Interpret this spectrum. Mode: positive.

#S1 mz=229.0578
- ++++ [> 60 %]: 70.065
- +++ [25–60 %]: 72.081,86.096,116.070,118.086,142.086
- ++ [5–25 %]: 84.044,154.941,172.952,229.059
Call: Tentative composition C7H14KN2O4+. Another ion of the same compound would help confirm this. Confidence 0.73. tR 0.3 min.

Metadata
Sample origin: Mus musculus
MS platform: Q Exactive
Study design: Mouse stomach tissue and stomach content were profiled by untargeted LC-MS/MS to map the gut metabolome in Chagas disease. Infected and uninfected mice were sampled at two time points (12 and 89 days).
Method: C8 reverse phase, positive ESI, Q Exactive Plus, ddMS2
Material: stomach tissue
Health: uninfected
Time: 12 days
Stomach position: middle
Study: Mice GIMap Stomach Positive
Repository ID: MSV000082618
